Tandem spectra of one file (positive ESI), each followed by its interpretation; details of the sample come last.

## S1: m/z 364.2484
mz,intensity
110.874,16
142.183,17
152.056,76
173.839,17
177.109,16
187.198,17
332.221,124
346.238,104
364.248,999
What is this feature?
The ion is C21H34NO4+. This scan alone may not settle the call. (p = 0.96). Retention 4.1 min.
Possible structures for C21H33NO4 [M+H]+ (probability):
COc1cc2c(cc1OCCCO)CCN1CC(CC(C)C)C(O)CC21 0.10
Cardiopetalidine, CCN1CC2(C)CCC(O)C34C5CC6CCC(O)(C5C6O)C(O)(CC23)C14 0.07
CCN1CC2(C)CCC(O)C34C1C(CC23)C1(O)CC2(OC)CC4C21CO 0.05
something else 0.78
Fragment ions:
332.221: C20H30NO3+ (CH4O lost)
346.238: C21H32NO3+ (H2O lost)
364.248: C21H34NO4+ (precursor)

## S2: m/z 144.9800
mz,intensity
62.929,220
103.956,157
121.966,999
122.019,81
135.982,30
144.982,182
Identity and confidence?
Likely inorganic or metal-containing ion. (p = 0.80). Retention 4.1 min.

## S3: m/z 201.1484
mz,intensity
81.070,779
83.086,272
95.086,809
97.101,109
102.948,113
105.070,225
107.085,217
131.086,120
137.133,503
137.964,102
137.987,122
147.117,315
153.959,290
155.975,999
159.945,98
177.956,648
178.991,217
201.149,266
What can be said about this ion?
Ion C11H21O3+, likely [M+H]+ of C11H20O3; structure open. (p = 0.91). Retention 4.2 min.
Fragment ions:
81.070: C6H9+
83.086: C6H11+
95.086: C7H11+
97.101: C7H13+
105.070: C8H9+ (C3H12O3 lost)
107.085: C8H11+ (C3H10O3 lost)
131.086: C10H11+ (CH10O3 lost)
137.133: C10H17+ (CH2O2 + H2O lost)
147.117: C11H15+ (3 H2O lost)
201.149: C11H21O3+ (precursor)

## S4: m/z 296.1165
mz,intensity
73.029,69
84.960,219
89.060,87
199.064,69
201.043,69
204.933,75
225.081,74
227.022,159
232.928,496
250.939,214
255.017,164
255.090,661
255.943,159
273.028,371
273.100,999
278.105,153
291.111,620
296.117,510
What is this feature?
Precursor loses H2O to 278.105. Small ions: 89.060 C4H9O2+, 73.029 C3H5O2+. Retention 4.1 min.

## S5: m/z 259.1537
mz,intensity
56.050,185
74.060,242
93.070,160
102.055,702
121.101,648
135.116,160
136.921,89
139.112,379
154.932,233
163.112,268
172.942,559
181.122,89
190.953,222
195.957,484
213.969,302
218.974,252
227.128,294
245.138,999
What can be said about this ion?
Ion formula probably C13H23O5+. This scan alone may not settle the call. Much of the strong signal is not assigned to this ion. Retention 4.2 min.

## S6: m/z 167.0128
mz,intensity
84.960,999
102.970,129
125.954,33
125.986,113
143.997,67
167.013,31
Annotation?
Likely inorganic or metal-containing ion. (p = 0.80). Retention 4.2 min.

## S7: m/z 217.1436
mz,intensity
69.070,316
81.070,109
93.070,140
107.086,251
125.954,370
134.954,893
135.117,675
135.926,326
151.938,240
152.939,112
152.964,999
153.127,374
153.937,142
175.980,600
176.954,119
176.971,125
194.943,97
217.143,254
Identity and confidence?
The ion is C11H21O4+. This scan alone may not settle the call. Much of the strong signal is not assigned to this ion. Retention 4.1 min.

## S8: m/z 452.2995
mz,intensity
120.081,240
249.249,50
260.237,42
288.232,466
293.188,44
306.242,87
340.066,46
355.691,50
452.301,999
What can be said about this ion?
Ion formula probably C25H42NO6+. This scan alone may not settle the call. (p = 0.86). Retention 4.2 min.
Fragment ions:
120.081: C8H10N+
260.237: C18H30N+
288.232: C19H30NO+
306.242: C19H32NO2+
452.301: C25H42NO6+ (precursor)

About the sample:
Species: Mus musculus
Instrument: Q Exactive
Preparation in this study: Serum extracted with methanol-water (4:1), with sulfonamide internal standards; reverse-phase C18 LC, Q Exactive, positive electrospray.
Run details: method: C18 reverse phase, positive mode, Q Exactive; material: serum; strain: C57BL/6N; extract: methanol-water (4:1); treatment: sleep deprivation
Dataset: ONR Primary - plasma
MassIVE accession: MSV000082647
